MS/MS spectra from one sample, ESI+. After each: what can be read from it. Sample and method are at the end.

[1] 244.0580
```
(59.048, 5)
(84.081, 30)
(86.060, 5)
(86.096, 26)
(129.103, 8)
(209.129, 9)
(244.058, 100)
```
Ion formula probably C11H11NNaO4+. Another ion of the same compound would help confirm this. Eluted at 2.8 min.

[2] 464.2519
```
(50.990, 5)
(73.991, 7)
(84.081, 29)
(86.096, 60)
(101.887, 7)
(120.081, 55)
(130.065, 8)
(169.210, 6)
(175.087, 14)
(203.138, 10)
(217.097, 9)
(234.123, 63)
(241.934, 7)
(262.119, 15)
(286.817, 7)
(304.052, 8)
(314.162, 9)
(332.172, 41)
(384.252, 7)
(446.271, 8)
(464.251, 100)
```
Likely formula C22H33N5O6 ([M+H]+, ion C22H34N5O6+). A better scan would help confirm this. (p = 0.75). Eluted at 2.8 min.
Assigned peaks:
m/z 84.081 C5H10N+
m/z 86.096 C5H12N+
m/z 120.081 C8H10N+
m/z 130.065 C9H8N+
m/z 175.087 C10H11N2O+
m/z 217.097 C12H13N2O2+
m/z 234.123 C12H16N3O2+
m/z 262.119 C13H16N3O3+
m/z 314.162 C16H20N5O2+
m/z 332.172 C16H22N5O3+
m/z 464.251 C22H34N5O6+ (precursor)
Possible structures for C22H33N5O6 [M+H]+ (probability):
CC(C)CC(NC(=O)C(Cc1ccccc1)NC(=O)C(N)CC(N)=O)C(=O)NC(C)C(=O)O (in silico): 0.09
CCC(C)C(NC(=O)C(Cc1ccccc1)NC(=O)C(N)CC(N)=O)C(=O)NC(C)C(=O)O (in silico): 0.04
none of these: 0.87

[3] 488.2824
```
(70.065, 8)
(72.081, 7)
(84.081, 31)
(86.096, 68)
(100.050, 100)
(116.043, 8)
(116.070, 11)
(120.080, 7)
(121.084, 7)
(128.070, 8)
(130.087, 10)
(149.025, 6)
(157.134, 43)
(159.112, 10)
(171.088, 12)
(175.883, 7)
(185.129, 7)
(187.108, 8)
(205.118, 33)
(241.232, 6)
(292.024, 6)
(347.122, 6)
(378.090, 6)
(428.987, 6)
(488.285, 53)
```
By mass alone: 171.088 C6H11N4O2+, 157.134 C8H17N2O+, 130.087 C6H12NO2+, 128.070 C6H10NO2+, 120.080 C8H10N+, 116.070 C5H10NO2+, 100.050 C3H6N3O+, 86.096 C5H12N+, 84.081 C5H10N+, 72.081 C4H10N+, 70.065 C4H8N+. Often a marker: 86.096 (leucine or isoleucine immonium), 84.081 (lysine or pipecolate immonium); isomers are possible. Eluted at 2.8 min.

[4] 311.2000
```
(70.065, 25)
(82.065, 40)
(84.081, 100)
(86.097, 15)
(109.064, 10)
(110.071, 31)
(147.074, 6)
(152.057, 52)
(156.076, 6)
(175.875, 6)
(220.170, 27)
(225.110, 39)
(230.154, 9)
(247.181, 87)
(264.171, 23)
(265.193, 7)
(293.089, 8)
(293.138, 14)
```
By mass alone: 110.071 C5H8N3+, 86.097 C5H12N+, 84.081 C5H10N+, 82.065 C5H8N+, 70.065 C4H8N+. Often a marker: 110.071 (histidine immonium), 86.097 (leucine or isoleucine immonium), 84.081 (lysine or pipecolate immonium); isomers are possible. Eluted at 2.8 min.

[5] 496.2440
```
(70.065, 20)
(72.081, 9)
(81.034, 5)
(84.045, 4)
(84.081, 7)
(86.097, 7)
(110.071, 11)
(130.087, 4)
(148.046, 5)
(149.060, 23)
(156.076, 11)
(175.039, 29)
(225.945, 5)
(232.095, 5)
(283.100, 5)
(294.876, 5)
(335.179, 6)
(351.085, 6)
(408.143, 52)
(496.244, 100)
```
Likely formula C27H33N3O6 ([M+H]+, ion C27H34N3O6+). A better scan would help confirm this. (p = 0.91). Eluted at 2.9 min.
Assigned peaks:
m/z 70.065 C4H8N+
m/z 72.081 C4H10N+
m/z 81.034 C5H5O+
m/z 84.045 C4H6NO+
m/z 84.081 C5H10N+
m/z 86.097 C5H12N+
m/z 110.071 C5H8N3+
m/z 130.087 C6H12NO2+
m/z 149.060 C9H9O2+
m/z 156.076 C6H10N3O2+
m/z 175.039 C10H7O3+
m/z 335.179 C26H23+
m/z 408.143 C23H22NO6+
m/z 496.244 C27H34N3O6+ (precursor)
Possible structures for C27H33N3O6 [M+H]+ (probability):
COc1ccc2cc1Oc1cc(cc(OC)c1O)C=CC(=O)NCCCCNCCCNC(=O)C=C2: 0.06
COc1cc2ccc1Oc1cc(cc(OC)c1O)C=CC(=O)NCCCCNCCCNC(=O)C=C2 (in silico): 0.04
COc1c2ccc(c1OC)Oc1cc(ccc1O)C=CC(=O)NCCCNCCCCNC(=O)C=C2: 0.03
none of these: 0.87

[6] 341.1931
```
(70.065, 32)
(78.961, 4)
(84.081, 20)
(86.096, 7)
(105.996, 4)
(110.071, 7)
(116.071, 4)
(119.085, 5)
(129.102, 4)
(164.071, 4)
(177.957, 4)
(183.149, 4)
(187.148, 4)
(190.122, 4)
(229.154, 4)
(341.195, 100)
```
By mass alone: 129.102 C6H13N2O+, 119.085 C9H11+, 116.071 C5H10NO2+, 110.071 C5H8N3+, 86.096 C5H12N+, 84.081 C5H10N+, 70.065 C4H8N+. Often a marker: 110.071 (histidine immonium), 86.096 (leucine or isoleucine immonium), 84.081 (lysine or pipecolate immonium); isomers are possible. Candidate ion formulas, none certain: C14H25N6O4+ (79% of fragment height). Eluted at 2.8 min.

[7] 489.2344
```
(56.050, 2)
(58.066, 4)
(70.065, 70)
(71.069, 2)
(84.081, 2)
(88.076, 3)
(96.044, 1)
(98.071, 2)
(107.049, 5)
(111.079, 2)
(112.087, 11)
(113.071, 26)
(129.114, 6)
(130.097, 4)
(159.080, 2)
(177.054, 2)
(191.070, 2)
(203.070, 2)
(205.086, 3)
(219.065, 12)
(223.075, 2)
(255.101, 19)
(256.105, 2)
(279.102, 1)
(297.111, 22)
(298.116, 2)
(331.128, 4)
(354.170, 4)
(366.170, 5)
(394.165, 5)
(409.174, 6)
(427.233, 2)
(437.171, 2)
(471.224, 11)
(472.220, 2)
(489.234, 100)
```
Precursor loses H2O to 471.224. By mass alone: 130.097 C5H12N3O+, 129.114 C5H13N4+, 113.071 C5H9N2O+, 112.087 C5H10N3+, 107.049 C7H7O+, 70.065 C4H8N+, 58.066 C3H8N+. Often a marker: 70.065 (proline immonium); isomers are possible. Candidate ion formulas, none certain: C24H33N4O7+ (95% of fragment height). Eluted at 2.8 min.

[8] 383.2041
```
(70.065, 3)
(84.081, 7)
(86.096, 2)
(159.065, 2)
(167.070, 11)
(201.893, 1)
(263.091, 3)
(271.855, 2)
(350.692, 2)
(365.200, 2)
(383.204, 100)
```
By mass alone: 86.096 C5H12N+, 84.081 C5H10N+, 70.065 C4H8N+. Often a marker: 86.096 (leucine or isoleucine immonium), 84.081 (lysine or pipecolate immonium), 70.065 (proline immonium); isomers are possible. Eluted at 2.9 min.

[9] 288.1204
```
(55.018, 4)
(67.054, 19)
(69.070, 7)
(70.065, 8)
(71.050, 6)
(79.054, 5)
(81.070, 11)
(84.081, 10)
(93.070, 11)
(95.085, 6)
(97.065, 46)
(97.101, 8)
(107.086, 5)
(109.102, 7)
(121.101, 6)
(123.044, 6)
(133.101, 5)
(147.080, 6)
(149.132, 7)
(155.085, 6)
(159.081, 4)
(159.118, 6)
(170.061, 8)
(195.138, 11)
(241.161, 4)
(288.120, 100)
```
Ion formula probably C14H19NNaO4+. A better scan would help confirm this. (p = 0.73). Eluted at 2.9 min.
Assigned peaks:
m/z 55.018 C3H3O+
m/z 67.054 C5H7+
m/z 69.070 C5H9+
m/z 70.065 C4H8N+
m/z 71.050 C4H7O+
m/z 79.054 C6H7+
m/z 81.070 C6H9+
m/z 84.081 C5H10N+
m/z 93.070 C7H9+
m/z 95.085 C7H11+
m/z 97.065 C6H9O+
m/z 97.101 C7H13+
m/z 107.086 C8H11+
m/z 109.102 C8H13+
m/z 121.101 C9H13+
m/z 123.044 C7H7O2+
m/z 133.101 C10H13+
m/z 147.080 C10H11O+
m/z 149.132 C11H17+
m/z 155.085 C12H11+
m/z 159.081 C11H11O+
m/z 159.118 C12H15+
m/z 170.061 C11H8NO+
m/z 195.138 C12H19O2+
m/z 288.120 C14H19NNaO4+ (precursor)
Possible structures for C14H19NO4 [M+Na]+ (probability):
(4-nitrophenyl) octanoate, CCCCCCCC(=O)Oc1ccc([N+](=O)[O-])cc1: 0.18
CNC(=O)CC(C(=O)O)c1ccc(OC(C)C)cc1: 0.04
none of these: 0.78

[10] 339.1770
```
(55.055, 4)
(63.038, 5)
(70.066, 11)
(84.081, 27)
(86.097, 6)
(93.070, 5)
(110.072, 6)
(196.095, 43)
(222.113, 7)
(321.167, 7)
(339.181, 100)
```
Precursor loses H2O to 321.167. By mass alone: 93.070 C7H9+, 86.097 C5H12N+, 84.081 C5H10N+, 70.066 C4H8N+, 55.055 C4H7+. Often a marker: 84.081 (lysine or pipecolate immonium), 70.066 (proline immonium); isomers are possible. Eluted at 2.8 min.

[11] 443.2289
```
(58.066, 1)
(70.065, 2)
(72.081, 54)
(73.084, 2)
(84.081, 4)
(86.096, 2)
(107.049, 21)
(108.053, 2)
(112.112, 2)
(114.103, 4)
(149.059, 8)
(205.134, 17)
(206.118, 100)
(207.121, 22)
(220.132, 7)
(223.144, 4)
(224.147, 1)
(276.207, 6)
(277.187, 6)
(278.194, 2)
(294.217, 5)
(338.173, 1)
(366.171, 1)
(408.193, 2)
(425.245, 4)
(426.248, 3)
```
By mass alone: 107.049 C7H7O+, 72.081 C4H10N+. Candidate ion formulas, none certain: C23H31N4O5+ (91% of fragment height). Eluted at 2.8 min.

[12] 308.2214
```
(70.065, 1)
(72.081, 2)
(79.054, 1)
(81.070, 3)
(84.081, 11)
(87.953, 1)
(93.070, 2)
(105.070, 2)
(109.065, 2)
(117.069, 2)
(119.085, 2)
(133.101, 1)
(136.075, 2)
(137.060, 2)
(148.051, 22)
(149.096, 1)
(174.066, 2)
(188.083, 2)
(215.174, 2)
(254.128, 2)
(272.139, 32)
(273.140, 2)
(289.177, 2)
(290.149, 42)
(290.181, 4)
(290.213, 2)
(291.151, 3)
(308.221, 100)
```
The ion is C18H30NO3+. A better scan would help confirm this. Eluted at 2.8 min.

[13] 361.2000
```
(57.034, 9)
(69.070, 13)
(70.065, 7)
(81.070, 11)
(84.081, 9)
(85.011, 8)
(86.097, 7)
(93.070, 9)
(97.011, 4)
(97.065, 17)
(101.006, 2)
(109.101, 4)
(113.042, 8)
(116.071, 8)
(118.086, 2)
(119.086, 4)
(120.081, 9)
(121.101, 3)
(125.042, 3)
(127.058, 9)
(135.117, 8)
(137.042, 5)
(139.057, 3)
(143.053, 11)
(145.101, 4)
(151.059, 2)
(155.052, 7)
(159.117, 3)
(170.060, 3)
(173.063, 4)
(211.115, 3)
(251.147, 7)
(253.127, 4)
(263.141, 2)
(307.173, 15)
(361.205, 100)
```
By mass alone: 159.117 C12H15+, 145.101 C11H13+, 135.117 C10H15+, 121.101 C9H13+, 120.081 C8H10N+, 119.086 C9H11+, 118.086 C5H12NO2+, 116.071 C5H10NO2+, 109.101 C8H13+, 97.065 C6H9O+, 93.070 C7H9+, 86.097 C5H12N+, 84.081 C5H10N+, 81.070 C6H9+, 70.065 C4H8N+, 69.070 C5H9+, 57.034 C3H5O+. Often a marker: 120.081 (phenylalanine immonium), 86.097 (leucine or isoleucine immonium), 84.081 (lysine or pipecolate immonium); isomers are possible. Eluted at 2.8 min.

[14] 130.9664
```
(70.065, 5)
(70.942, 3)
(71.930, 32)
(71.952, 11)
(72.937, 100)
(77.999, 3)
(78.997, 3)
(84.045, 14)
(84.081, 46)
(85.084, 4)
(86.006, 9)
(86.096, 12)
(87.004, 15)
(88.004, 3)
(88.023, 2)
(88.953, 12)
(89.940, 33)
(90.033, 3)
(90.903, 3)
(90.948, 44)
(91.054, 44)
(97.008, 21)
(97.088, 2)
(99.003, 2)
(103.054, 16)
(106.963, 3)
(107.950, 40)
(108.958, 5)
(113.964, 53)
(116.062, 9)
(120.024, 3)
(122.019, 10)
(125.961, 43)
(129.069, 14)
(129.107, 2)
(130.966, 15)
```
Reads as iron adduct ion (FeC2H5NO2+). (p = 0.97). Eluted at 2.8 min.

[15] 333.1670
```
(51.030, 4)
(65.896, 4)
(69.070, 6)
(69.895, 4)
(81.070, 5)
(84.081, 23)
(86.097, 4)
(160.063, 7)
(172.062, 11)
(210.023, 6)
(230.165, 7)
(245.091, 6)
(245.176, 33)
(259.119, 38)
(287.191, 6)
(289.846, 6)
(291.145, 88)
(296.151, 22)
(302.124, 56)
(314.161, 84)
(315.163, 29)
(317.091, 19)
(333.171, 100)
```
By mass alone: 172.062 C8H6N5+, 86.097 C5H12N+, 84.081 C5H10N+, 81.070 C6H9+, 69.070 C5H9+. Often a marker: 84.081 (lysine or pipecolate immonium); isomers are possible. Eluted at 2.9 min.

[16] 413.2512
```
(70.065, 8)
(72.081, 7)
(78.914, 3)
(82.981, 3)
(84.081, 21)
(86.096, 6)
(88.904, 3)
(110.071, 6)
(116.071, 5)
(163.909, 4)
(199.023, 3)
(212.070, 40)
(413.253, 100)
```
By mass alone: 116.071 C5H10NO2+, 110.071 C5H8N3+, 86.096 C5H12N+, 84.081 C5H10N+, 72.081 C4H10N+, 70.065 C4H8N+. Often a marker: 86.096 (leucine or isoleucine immonium), 84.081 (lysine or pipecolate immonium), 70.065 (proline immonium); isomers are possible. Eluted at 2.8 min.

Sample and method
Organism or sample type: Mus musculus
Mass spectrometer: Q Exactive
Run details: strain: C57BL/6N; material: stool; extract: methanol-water (1:1); treatment: MV; time: post stress; method: C18 reverse phase, positive mode, Q Exactive; latitude and longitude as deposited: 42.06 N, 87.67 W; sleep: sleep deprivation
Title: ONR Primary - Stool
Tags: sleep, GNPS, ONR, Stool, Metabolomics
